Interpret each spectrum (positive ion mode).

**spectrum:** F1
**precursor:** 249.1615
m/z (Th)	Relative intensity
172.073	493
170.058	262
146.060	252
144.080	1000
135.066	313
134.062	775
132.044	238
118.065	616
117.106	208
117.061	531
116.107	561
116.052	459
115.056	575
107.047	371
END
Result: [M+H]+ of C14H20N2O2; best candidate, uncertain: pindolol, CC(C)NCC(O)COc1cccc2[nH]ccc12. Much of the strong signal is not assigned to this ion. RT = 178 s

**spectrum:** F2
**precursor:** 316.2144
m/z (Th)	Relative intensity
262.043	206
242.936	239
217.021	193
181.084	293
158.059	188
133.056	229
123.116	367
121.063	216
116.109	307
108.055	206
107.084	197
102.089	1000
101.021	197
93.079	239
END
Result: Ion formula probably C16H30NO5+. This scan alone may not settle the call. Much of the strong signal is not assigned to this ion. RT = 178 s

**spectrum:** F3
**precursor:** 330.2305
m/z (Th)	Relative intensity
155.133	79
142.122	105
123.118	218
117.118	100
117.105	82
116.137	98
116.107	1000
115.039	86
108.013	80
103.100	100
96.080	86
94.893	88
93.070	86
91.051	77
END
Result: Likely formula C17H31NO5 ([M+H]+, ion C17H32NO5+). This scan alone may not settle the call. RT = 188 s.
Fragment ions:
m/z 93.070 C7H9+
m/z 96.080 C6H10N+
m/z 115.039 C5H7O3+
m/z 116.107 C6H14NO+
m/z 123.118 C9H15+
m/z 142.122 C8H16NO+

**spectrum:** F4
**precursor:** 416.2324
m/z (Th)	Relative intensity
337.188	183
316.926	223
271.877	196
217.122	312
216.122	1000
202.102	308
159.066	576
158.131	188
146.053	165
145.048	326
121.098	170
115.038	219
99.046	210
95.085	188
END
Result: Likely formula C20H33NO8 ([M+H]+, ion C20H34NO8+). This scan alone may not settle the call. RT = 190 s.
Ranked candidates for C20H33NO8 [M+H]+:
COC(=O)CCC(=O)OCCN1C(C)(C)CC(OC(=O)CCC(=O)O)CC1(C)C (in silico) 0.14
none of these 0.86
Fragment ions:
m/z 95.085 C7H11+
m/z 115.038 C5H7O3+
m/z 145.048 C6H9O4+
m/z 159.066 C7H11O4+
m/z 216.122 C10H18NO4+
m/z 217.122 C14H17O2+

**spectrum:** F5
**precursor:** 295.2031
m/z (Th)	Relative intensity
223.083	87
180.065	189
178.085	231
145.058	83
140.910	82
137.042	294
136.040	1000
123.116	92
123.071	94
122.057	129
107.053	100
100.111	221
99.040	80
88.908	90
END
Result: [M+H]+ of C16H26N2O3; best candidate, uncertain: Propoxycaine, CCCOc1cc(N)ccc1C(=O)OCCN(CC)CC. Likely class: Benzene and substituted derivatives. RT = 195 s.
Ranked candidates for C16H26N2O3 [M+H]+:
Propoxycaine, CCCOc1cc(N)ccc1C(=O)OCCN(CC)CC 0.56
Proparacaine, CCCOc1ccc(C(=O)OCCN(CC)CC)cc1N 0.33
none of these 0.11
Fragment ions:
m/z 100.111 C6H14N+
m/z 123.116 C9H15+
m/z 136.040 C7H6NO2+
m/z 178.085 C10H12NO2+
m/z 180.065 C9H10NO3+

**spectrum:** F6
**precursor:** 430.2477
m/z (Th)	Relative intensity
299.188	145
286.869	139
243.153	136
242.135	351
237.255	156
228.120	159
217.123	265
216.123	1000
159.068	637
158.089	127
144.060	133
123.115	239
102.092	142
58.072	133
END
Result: [M+H]+ of C21H35NO8, probably COC(=O)CCC(=O)OCCN1C(C)(C)CC(OC(=O)CCC(=O)OC)CC1(C)C. This scan alone may not settle the call. RT = 204 s.
Ranked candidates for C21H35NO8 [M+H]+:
COC(=O)CCC(=O)OCCN1C(C)(C)CC(OC(=O)CCC(=O)OC)CC1(C)C 0.71
none of these 0.29
Fragment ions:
m/z 102.092 C5H12NO+
m/z 123.115 C9H15+
m/z 216.123 C10H18NO4+
m/z 217.123 C14H17O2+
m/z 228.120 C11H18NO4+
m/z 237.255 C17H33+
m/z 242.135 C12H20NO4+

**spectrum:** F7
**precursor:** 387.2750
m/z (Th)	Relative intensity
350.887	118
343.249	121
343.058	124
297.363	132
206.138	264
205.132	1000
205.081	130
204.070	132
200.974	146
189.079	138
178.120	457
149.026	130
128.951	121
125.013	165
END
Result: Ion formula probably C20H36N4NaO2+. This scan alone may not settle the call. RT = 216 s

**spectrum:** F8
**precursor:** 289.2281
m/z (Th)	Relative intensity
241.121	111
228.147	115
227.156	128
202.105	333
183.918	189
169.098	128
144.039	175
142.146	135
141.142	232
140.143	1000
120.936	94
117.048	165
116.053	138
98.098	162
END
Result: [M+H]+ of C18H28N2O; best candidate, uncertain: Bupivacaine, CCCCN1CCCCC1C(=O)Nc1c(C)cccc1C. Much of the strong signal is not assigned to this ion. RT = 218 s

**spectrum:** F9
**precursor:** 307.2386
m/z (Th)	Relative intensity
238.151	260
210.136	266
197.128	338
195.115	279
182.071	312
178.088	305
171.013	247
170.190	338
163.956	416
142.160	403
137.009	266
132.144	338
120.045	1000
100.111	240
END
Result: [M+H]+ of C18H30N2O2, probably butacaine, CCCCN(CCCC)CCCOC(=O)c1ccc(N)cc1. Much of the strong signal is not assigned to this ion. RT = 228 s

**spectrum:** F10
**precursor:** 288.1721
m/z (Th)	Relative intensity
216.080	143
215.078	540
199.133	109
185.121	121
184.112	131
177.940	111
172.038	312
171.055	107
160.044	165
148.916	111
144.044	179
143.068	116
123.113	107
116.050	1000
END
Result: Ion formula probably C16H22N3O2+. RT = 241 s.
Ranked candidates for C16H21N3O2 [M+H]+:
N-[2-(diethylamino)ethyl]-2-oxo-1H-quinoline-4-carboxamide, CCN(CC)CCNC(=O)c1cc(=O)[nH]c2ccccc12 0.48
none of these 0.52
Fragment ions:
m/z 116.050 C8H6N+
m/z 144.044 C9H6NO+
m/z 171.055 C10H7N2O+
m/z 172.038 C10H6NO2+
m/z 184.112 C13H14N+

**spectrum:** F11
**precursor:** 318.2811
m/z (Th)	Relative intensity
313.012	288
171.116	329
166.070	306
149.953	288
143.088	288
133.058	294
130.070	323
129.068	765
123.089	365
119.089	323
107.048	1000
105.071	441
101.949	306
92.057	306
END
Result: [M]+ of C21H36NO; best candidate, uncertain: CC[N+](CC)(CC)CCC(O)(c1ccccc1)C1CCCCC1. Much of the strong signal is not assigned to this ion. RT = 255 s

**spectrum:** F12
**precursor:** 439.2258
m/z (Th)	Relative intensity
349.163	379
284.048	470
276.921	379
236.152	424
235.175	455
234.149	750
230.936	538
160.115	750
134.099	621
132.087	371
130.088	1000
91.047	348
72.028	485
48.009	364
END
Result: Ion formula C25H31N2O5+; adduct and structure open. Much of the strong signal is not assigned to this ion. RT = 256 s

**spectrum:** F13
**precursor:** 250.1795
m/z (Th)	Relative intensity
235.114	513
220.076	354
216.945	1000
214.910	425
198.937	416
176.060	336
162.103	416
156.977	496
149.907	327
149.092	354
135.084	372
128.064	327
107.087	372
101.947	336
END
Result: Ion formula probably C15H24NO2+. Much of the strong signal is not assigned to this ion. RT = 271 s

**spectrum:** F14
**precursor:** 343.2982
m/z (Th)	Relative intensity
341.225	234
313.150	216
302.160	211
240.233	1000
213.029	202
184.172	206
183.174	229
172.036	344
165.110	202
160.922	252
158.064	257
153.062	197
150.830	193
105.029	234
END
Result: Ion formula probably C19H39N2O3+. Much of the strong signal is not assigned to this ion. RT = 282 s

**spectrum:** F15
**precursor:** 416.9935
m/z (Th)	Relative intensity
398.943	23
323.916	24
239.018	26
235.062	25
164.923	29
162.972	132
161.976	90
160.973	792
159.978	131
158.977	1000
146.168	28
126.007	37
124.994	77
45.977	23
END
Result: Likely inorganic or metal-containing ion. RT = 296 s

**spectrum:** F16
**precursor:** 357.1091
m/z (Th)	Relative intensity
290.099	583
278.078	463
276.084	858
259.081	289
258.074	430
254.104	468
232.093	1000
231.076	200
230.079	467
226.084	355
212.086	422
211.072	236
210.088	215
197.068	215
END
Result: [M+H]+ of C16H15F3N2O4; best candidate, uncertain: Bay K8644, COC(=O)C1=C(C)NC(C)=C([N+](=O)[O-])C1c1ccccc1C(F)(F)F. Likely class: Benzene and substituted derivatives. RT = 302 s.
Ranked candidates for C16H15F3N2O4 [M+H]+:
Bay K8644, COC(=O)C1=C(C)NC(C)=C([N+](=O)[O-])C1c1ccccc1C(F)(F)F 0.54
none of these 0.46

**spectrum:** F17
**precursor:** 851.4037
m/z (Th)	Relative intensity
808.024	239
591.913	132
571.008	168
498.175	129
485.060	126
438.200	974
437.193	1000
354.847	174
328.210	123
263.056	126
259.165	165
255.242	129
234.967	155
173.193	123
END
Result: Ion formula probably C48H60NaO12+. This scan alone may not settle the call. RT = 315 s.
Fragment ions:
m/z 234.967 C4H4NaO10+
m/z 259.165 C15H24NaO2+
m/z 263.056 C13H11O6+

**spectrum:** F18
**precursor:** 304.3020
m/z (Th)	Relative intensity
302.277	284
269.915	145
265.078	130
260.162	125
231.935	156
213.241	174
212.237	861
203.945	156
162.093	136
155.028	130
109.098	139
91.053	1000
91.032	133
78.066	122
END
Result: [M]+ of C21H38N; a weak lead is Benzododecinium, CCCCCCCCCCCC[N+](C)(C)Cc1ccccc1 or something close to it. Much of the strong signal is not assigned to this ion. RT = 326 s

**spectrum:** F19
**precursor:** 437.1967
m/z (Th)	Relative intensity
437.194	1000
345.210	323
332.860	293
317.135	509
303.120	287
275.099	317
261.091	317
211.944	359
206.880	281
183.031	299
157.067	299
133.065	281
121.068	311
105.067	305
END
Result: Ion formula probably C24H30NaO6+. Another ion of the same compound would help confirm this. Much of the strong signal is not assigned to this ion. RT = 329 s

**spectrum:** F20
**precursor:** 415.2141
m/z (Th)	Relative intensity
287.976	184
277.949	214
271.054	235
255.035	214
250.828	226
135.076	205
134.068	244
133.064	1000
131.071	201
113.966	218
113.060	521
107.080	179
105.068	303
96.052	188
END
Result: Ion formula probably C24H31O6+. This scan alone may not settle the call. Much of the strong signal is not assigned to this ion. RT = 330 s

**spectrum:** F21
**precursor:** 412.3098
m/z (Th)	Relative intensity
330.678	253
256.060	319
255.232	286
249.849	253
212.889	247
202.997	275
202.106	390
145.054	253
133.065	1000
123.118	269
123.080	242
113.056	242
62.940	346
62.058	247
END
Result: Ion formula probably C23H42NO5+. This scan alone may not settle the call. Much of the strong signal is not assigned to this ion. RT = 339 s

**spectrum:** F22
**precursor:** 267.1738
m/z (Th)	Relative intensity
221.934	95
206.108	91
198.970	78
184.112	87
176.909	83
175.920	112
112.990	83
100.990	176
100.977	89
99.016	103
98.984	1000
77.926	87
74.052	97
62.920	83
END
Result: Likely formula C12H27O4P ([M+H]+, ion C12H28O4P+). Likely class: Organic phosphoric acids and derivatives. This scan alone may not settle the call. RT = 341 s.
Fragment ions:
m/z 98.984 H4O4P+

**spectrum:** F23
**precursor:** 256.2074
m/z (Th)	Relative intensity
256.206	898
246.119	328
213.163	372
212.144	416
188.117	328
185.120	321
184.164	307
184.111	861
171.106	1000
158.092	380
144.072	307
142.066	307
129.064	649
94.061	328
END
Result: Ion formula probably C18H26N+. This scan alone may not settle the call. Much of the strong signal is not assigned to this ion. RT = 346 s

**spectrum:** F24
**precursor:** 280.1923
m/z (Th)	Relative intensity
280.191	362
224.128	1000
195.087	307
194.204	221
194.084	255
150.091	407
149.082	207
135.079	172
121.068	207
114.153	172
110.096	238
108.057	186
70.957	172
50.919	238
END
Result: Ion formula probably C16H26NO3+. RT = 347 s.
Fragment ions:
m/z 110.096 C7H12N+
m/z 135.079 C9H11O+
m/z 150.091 C9H12NO+
m/z 224.128 C12H18NO3+
m/z 280.191 C16H26NO3+ precursor

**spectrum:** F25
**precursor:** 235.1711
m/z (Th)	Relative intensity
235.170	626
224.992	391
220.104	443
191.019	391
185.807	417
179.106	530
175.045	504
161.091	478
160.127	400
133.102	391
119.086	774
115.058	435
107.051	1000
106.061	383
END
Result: Ion formula probably C15H23O2+. Much of the strong signal is not assigned to this ion. RT = 351 s

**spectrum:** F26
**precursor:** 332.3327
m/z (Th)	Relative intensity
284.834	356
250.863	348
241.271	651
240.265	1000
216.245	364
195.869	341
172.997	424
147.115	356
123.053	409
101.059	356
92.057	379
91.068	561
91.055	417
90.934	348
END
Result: Ion formula probably C23H42N+. Much of the strong signal is not assigned to this ion. RT = 352 s

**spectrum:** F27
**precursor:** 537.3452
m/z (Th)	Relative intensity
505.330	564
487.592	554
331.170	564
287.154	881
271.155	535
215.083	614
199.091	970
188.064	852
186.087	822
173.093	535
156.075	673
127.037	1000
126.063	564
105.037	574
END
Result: Ion formula probably C28H50NaO8+. This scan alone may not settle the call. RT = 353 s

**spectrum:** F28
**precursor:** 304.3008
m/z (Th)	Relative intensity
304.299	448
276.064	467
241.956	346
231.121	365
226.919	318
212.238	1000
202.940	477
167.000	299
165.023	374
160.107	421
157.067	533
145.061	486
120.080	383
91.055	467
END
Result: [M]+ of C21H38N: Benzododecinium, CCCCCCCCCCCC[N+](C)(C)Cc1ccccc1, or an isomer much like it. Much of the strong signal is not assigned to this ion. RT = 356 s

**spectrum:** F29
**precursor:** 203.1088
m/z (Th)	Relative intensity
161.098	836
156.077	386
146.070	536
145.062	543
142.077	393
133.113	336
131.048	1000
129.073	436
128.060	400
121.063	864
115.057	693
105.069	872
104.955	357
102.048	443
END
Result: Ion formula C13H15O2+; adduct and structure open. This scan alone may not settle the call. Much of the strong signal is not assigned to this ion. RT = 359 s

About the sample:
Mass spectrometer: maXis
Study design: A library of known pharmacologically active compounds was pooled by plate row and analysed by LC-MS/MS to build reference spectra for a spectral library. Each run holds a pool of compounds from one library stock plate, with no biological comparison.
Run type: standard
Dose: 10 µM
Extract: methanol
Project: NIH Pharmacologically Active Library
